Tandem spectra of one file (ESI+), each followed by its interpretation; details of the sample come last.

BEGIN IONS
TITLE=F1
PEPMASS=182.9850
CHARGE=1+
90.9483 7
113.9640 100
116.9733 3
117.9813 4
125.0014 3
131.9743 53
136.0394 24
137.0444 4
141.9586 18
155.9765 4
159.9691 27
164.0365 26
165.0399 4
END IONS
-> Reads as inorganic or metal-containing ion. Confidence 0.80. tR 48 s.

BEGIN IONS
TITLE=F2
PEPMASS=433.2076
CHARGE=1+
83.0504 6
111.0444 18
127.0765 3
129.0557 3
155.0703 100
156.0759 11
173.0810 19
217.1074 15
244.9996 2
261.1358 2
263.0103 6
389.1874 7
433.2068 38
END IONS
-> Tentatively 1,4,7,14,17,20-hexaoxacyclohexacosane-8,13,21,26-tetrone, O=C1CCCCC(=O)OCCOCCOC(=O)CCCCC(=O)OCCOCCO1 (C20H32O10, [M+H]+). Confidence 0.66. tR 48 s.
Candidates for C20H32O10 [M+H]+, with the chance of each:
- 1,4,7,14,17,20-hexaoxacyclohexacosane-8,13,21,26-tetrone, O=C1CCCCC(=O)OCCOCCOC(=O)CCCCC(=O)OCCOCCO1 0.66
- not listed 0.34
Annotated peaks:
- 111.0444 C6H7O2+
- 155.0703 C8H11O3+
- 173.0810 C8H13O4+
- 217.1074 C10H17O5+
- 433.2068 C20H33O10+ (precursor)

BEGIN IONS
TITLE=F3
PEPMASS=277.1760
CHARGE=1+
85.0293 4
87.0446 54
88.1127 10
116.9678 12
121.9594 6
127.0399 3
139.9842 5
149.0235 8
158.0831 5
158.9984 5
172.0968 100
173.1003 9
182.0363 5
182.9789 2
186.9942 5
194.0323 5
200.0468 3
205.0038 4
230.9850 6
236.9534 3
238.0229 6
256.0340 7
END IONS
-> Best ion formula, uncertain: C12H25N2O5+. Confidence 0.90. tR 32 s.
Annotated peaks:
- 87.0446 C4H7O2+
- 88.1127 C5H14N+
- 149.0235 C8H5O3+
- 172.0968 C8H14NO3+

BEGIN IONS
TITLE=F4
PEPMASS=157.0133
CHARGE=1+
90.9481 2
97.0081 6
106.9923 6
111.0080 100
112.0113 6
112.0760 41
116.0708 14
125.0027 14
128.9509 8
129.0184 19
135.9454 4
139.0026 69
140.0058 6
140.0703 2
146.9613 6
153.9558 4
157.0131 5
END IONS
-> The ion is C6H5O5+. A better scan would help confirm this. Confidence 0.98. tR 44 s.
Candidates, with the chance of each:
- Citric acid, O=C(O)CC(O)(CC(=O)O)C(=O)O as [M+H-2H2O]+ 0.30
- 2-(2,5-dioxofuran-3-yl)acetic acid, O=C(O)CC1=CC(=O)OC1=O as [M+H]+ 0.15
- 2,6-dioxo-3H-pyran-5-carboxylic acid, O=C1CC=C(C(=O)O)C(=O)O1 as [M+H]+ 0.08
- O=C1C=C(C(=O)O)CC(=O)O1 as [M+H]+ 0.07
- 2-(3-hydroxy-5-oxofuran-2-ylidene)acetic acid, O=C(O)C=C1OC(=O)C=C1O as [M+H]+ 0.03
- not listed 0.37
Annotated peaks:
- 111.0080 C5H3O3+ (CH2O2 lost)
- 129.0184 C5H5O4+ (CO lost)
- 157.0131 C6H5O5+ (precursor)

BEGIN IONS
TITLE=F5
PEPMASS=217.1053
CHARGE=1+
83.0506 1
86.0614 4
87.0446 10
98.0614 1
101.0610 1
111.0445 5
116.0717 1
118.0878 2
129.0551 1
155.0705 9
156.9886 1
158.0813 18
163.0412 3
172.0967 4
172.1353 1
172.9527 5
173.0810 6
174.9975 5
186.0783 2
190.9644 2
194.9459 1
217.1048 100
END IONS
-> Unassigned. tR 35 s.

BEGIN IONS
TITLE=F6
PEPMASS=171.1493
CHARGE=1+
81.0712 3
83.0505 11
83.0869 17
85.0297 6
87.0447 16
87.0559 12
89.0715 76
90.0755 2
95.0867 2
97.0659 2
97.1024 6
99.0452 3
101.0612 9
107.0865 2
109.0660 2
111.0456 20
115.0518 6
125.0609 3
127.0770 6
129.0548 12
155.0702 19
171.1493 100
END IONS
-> Best ion formula, uncertain: C9H19N2O+. tR 29 s.

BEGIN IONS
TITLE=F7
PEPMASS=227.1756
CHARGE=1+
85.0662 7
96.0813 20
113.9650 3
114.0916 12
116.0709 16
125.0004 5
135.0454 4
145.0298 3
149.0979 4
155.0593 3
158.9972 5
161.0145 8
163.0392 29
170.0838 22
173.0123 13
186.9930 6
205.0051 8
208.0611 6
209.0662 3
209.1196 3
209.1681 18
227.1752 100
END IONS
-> Best ion formula, uncertain: C12H23N2O2+. tR 42 s.

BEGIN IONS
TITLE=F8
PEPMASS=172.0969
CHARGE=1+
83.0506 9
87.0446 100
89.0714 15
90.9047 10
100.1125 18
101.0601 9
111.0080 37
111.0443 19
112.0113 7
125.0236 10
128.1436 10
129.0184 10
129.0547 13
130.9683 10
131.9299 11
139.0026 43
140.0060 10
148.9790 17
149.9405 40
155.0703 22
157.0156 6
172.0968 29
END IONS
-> The ion is C8H14NO3+. A better scan would help confirm this. tR 44 s.

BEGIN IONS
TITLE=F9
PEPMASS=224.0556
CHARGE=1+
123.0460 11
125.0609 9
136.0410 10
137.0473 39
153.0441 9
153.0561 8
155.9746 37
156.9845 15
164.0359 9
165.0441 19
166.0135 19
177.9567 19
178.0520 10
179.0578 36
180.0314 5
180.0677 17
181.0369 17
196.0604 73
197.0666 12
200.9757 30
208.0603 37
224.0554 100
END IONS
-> The ion is C10H10NO5+. A better scan would help confirm this. tR 43 s.

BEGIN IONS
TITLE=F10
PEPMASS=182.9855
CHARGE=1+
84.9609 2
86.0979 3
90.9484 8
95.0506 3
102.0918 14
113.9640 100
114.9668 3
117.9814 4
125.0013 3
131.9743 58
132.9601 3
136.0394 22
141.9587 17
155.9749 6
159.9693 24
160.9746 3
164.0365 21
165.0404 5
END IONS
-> Reads as inorganic or metal-containing ion. Confidence 0.80. tR 42 s.

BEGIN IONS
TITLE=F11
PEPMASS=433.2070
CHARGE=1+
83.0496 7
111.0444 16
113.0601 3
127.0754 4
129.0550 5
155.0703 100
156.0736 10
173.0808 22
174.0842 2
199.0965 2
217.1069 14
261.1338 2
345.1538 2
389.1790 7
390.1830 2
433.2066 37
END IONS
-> Tentatively 1,4,7,14,17,20-hexaoxacyclohexacosane-8,13,21,26-tetrone, O=C1CCCCC(=O)OCCOCCOC(=O)CCCCC(=O)OCCOCCO1 (C20H32O10, [M+H]+). Likely class: Carboxylic acids and derivatives. Confidence 0.67. tR 29 s.
Candidates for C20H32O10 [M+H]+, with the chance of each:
- 1,4,7,14,17,20-hexaoxacyclohexacosane-8,13,21,26-tetrone, O=C1CCCCC(=O)OCCOCCOC(=O)CCCCC(=O)OCCOCCO1 0.67
- not listed 0.33
Annotated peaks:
- 83.0496 C5H7O+
- 111.0444 C6H7O2+
- 127.0754 C7H11O2+
- 129.0550 C6H9O3+
- 155.0703 C8H11O3+
- 173.0808 C8H13O4+
- 217.1069 C10H17O5+
- 433.2066 C20H33O10+ (precursor)

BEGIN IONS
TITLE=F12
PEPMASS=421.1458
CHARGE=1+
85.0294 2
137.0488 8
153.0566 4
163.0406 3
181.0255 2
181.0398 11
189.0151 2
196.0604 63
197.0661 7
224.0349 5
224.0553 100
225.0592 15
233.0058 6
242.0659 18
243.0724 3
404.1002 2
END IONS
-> Likely COc1ccc2c(c1OC)OC(OC1OC(CO)C(O)C(O)C1O)C(=O)N2O or a close isomer (C16H21NO11, [M+NH4]+). Confidence 0.71. tR 48 s.
Candidates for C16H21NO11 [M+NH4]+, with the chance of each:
- COc1ccc2c(c1OC)OC(OC1OC(CO)C(O)C(O)C1O)C(=O)N2O 0.71
- not listed 0.29
Annotated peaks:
- 196.0604 C9H10NO4+
- 224.0553 C10H10NO5+
- 242.0659 C10H12NO6+

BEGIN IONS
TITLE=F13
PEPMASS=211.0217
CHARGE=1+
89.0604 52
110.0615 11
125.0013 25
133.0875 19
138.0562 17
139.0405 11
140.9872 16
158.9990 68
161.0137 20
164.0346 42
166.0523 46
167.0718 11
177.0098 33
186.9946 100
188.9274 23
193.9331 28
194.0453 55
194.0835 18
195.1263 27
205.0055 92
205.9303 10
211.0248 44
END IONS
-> The ion is C7H8NaO6+. This ion alone may not settle the call. Much of the strong signal is not assigned to this ion. tR 37 s.

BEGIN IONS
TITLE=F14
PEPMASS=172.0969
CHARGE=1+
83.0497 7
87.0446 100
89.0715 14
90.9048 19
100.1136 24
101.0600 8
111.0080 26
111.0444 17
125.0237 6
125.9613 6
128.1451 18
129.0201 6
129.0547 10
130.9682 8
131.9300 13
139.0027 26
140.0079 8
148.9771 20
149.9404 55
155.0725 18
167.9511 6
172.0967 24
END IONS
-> The ion is C8H14NO3+. A better scan would help confirm this. Much of the strong signal is not assigned to this ion. tR 38 s.

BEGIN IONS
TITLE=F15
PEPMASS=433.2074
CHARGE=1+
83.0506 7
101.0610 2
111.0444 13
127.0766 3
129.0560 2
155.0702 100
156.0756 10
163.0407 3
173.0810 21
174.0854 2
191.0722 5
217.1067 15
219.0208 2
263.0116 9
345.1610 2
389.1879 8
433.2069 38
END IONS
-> Tentatively Lactone G (AA-DEG), O=C1CCCCC(=O)OCCOCCO1 (C10H16O5, [2M+H]+). This ion alone may not settle the call. Confidence 0.66. tR 42 s.
Annotated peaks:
- 111.0444 C6H7O2+
- 155.0702 C8H11O3+
- 173.0810 C8H13O4+
- 217.1067 C10H17O5+
- 433.2069 C20H33O10+ (precursor)

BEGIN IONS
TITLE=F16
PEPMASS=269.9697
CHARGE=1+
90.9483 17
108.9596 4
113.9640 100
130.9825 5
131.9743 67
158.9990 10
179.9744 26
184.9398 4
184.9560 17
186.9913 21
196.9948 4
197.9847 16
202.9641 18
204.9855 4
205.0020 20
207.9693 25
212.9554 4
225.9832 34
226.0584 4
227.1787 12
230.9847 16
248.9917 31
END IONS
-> Reads as inorganic or metal-containing ion. Confidence 0.80. tR 41 s.

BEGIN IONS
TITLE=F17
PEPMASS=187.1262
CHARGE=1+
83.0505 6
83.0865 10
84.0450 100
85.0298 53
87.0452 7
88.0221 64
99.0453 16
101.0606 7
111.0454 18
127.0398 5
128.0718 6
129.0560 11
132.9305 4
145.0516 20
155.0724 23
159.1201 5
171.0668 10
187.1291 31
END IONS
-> Best ion formula, uncertain: C9H19N2S+. The call may need more than this one scan. Much of the strong signal is not assigned to this ion. tR 30 s.

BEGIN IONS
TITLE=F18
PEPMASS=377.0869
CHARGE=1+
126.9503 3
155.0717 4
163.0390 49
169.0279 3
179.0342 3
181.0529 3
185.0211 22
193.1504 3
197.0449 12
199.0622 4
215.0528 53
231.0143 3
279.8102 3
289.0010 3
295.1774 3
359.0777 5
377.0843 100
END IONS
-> [M+Na]+ of C16H18O9, probably Chlorogenic Acid, O=C(C=Cc1ccc(O)c(O)c1)OC1CC(O)(C(=O)O)CC(O)C1O. Likely class: Organooxygen compounds. Confidence 0.74. tR 35 s.
Candidates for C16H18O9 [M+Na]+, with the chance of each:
- Chlorogenic Acid, O=C(C=Cc1ccc(O)c(O)c1)OC1CC(O)(C(=O)O)CC(O)C1O 0.74
- Cryptochlorogenic acid, O=C(C=Cc1ccc(O)c(O)c1)OC1C(O)CC(O)(C(=O)O)CC1O 0.05
- 1-Caffeoylquinic acid, O=C(C=Cc1ccc(O)c(O)c1)OC1(C(=O)O)CC(O)C(O)C(O)C1 0.03
- not listed 0.18
Annotated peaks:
- 163.0390 C9H7O3+ caffeoyl acylium
- 179.0342 C9H7O4+
- 185.0211 C9H6NaO3+
- 197.0449 C9H9O5+
- 215.0528 C7H12NaO6+
- 231.0143 C8H7O8+
- 377.0843 C16H18NaO9+ (precursor)

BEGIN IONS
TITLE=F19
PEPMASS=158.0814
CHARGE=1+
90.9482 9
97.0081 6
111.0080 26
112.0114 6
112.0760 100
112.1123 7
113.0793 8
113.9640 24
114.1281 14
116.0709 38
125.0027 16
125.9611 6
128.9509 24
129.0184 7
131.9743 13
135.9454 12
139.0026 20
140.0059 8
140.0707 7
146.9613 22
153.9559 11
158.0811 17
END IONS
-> [M+H]+ of C7H11NO3; a weak lead is N-acetylproline, CC(=O)N1CCCC1C(=O)O or something close to it. Much of the strong signal is not assigned to this ion. tR 34 s.

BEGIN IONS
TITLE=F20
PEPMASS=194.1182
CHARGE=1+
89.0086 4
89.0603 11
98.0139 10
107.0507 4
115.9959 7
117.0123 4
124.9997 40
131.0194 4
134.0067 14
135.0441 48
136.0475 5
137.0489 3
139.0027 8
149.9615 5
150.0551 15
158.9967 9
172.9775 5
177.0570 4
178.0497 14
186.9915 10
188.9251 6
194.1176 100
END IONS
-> The ion is C11H16NO2+. A better scan would help confirm this. tR 31 s.

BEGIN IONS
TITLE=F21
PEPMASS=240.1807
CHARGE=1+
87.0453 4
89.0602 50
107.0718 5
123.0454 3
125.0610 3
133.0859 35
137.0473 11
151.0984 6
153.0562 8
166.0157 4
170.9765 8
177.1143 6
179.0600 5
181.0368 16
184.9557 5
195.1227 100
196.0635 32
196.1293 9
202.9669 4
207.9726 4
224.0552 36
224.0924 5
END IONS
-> Tentatively 3,6,9,12-Tetraoxatetradecan-1-ol, CCOCCOCCOCCOCCO (C10H22O5, [M+NH4]+). A better scan would help confirm this. Confidence 0.67. tR 39 s.
Candidates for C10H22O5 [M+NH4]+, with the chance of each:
- 3,6,9,12-Tetraoxatetradecan-1-ol, CCOCCOCCOCCOCCO 0.67
- not listed 0.33
Annotated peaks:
- 89.0602 C4H9O2+
- 195.1227 C8H19O5+ (C2H7N lost)

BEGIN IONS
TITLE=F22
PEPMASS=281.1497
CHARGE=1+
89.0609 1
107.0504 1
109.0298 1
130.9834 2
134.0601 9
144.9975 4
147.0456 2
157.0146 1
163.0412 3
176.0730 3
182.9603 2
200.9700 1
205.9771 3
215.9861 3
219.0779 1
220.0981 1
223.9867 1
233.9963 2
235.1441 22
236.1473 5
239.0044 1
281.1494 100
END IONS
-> Best ion formula, uncertain: C14H21N2O4+. A better scan would help confirm this. Confidence 0.79. tR 46 s.
Annotated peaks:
- 134.0601 C8H8NO+
- 235.1441 C13H19N2O2+ (CH2O2 lost)
- 281.1494 C14H21N2O4+ (precursor)

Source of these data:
Organism or sample type: Zea mays
Acquired on: Q-Exactive
Health: infected
Method: Q-Exactive LC-MS/MS
Dataset: 3D-Maize I
